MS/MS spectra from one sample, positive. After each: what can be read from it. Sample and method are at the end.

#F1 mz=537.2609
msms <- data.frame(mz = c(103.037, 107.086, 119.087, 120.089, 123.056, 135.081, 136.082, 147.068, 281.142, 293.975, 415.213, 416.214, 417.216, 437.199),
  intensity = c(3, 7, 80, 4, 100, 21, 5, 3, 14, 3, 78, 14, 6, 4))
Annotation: Low-mass fragments fit 119.087 C9H11+, 107.086 C8H11+. No formula scored well. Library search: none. Observed at 202 s.

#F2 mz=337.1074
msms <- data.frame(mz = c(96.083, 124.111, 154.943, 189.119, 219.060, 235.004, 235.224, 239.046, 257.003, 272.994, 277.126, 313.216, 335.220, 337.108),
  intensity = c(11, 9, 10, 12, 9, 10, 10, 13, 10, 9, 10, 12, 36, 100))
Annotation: Ion formula probably C18H18NaO5+. Another ion of the same compound would help confirm this. Observed at 195 s.

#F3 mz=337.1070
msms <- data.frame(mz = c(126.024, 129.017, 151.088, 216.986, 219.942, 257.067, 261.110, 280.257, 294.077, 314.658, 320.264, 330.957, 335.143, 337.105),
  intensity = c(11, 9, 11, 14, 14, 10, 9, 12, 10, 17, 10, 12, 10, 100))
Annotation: The ion is C18H18NaO5+. Another ion of the same compound would help confirm this. Observed at 194 s.

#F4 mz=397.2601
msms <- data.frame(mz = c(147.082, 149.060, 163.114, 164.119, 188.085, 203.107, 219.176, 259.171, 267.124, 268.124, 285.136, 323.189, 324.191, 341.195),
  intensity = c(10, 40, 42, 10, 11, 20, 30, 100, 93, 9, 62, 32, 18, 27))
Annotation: The ion is C22H37O6+. Class: Fatty Acyls. (p = 1.00). Observed at 192 s.
Assigned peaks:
- 341.195 = C18H29O6+ (C4H8 lost)
- 323.189 = C18H27O5+ (C4H10O lost)
- 285.136 = C14H21O6+
- 267.124 = C14H19O5+
- 219.176 = C15H23O+
- 203.107 = C13H15O2+
- 163.114 = C11H15O+
- 149.060 = C9H9O2+
- 147.082 = C10H11O+

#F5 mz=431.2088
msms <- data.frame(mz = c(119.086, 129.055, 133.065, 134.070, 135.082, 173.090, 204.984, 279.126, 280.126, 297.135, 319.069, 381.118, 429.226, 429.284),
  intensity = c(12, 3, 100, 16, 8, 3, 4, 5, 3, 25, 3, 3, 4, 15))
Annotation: Ion formula probably C24H31O7+. A better scan would help confirm this. (p = 0.82). Observed at 195 s.
Assigned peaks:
- 297.135 = C15H21O6+
- 279.126 = C15H19O5+
- 135.082 = C9H11O+
- 133.065 = C9H9O+
- 119.086 = C9H11+

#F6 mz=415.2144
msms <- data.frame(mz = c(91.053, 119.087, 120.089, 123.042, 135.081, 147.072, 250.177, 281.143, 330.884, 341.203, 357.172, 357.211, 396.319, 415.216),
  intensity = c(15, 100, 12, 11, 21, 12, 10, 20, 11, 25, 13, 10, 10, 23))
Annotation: Ion formula probably C24H31O6+. (p = 0.53). Observed at 193 s.
Assigned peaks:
- 415.216 = precursor
- 357.211 = C22H29O4+ (C2H2O2 lost)
- 357.172 = C21H25O5+ (C3H6O lost)
- 135.081 = C9H11O+
- 119.087 = C9H11+

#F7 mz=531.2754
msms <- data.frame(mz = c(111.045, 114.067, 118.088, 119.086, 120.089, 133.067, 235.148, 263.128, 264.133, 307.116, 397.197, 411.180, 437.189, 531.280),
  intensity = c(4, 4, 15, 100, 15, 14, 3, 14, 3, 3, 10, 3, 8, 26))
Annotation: Low-mass fragments fit 119.086 C9H11+, 118.088 C5H12NO2+. No formula scored well. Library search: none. Observed at 202 s.

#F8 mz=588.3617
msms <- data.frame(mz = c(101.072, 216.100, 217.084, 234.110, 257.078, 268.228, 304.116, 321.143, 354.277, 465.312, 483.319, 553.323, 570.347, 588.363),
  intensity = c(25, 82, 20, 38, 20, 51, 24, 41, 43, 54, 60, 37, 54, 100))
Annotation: C27H50N5O9+; most likely C27H49N5O9 as [M+H]+. No structure assigned. (p = 0.78). Observed at 193 s.
Assigned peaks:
- 588.363 = precursor
- 553.323 = C27H45N4O8+ (H2O + NH3 lost)
- 483.319 = C24H43N4O6+
- 354.277 = C19H36N3O3+
- 268.228 = C16H30NO2+
- 257.078 = C10H13N2O6+
- 234.110 = C8H16N3O5+
- 217.084 = C8H13N2O5+
- 216.100 = C8H14N3O4+
- 101.072 = C4H9N2O+
Chance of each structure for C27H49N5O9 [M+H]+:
- CCCCCCCCCCCCCC(=O)NCC(=O)NC(CO)C(=O)NC(CCC(N)=O)C(=O)NC(CO)C(=O)O (in silico), p=10%
- none of these, p=90%

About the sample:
Organism or sample type: Mus musculus
Instrument: Bruker impact HD (Q-TOF)
Preparation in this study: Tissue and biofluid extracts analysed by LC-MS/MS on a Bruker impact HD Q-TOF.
Time: embryonic day 17.5
Material: fetal brain
Treatment: saline (vehicle control)
Study: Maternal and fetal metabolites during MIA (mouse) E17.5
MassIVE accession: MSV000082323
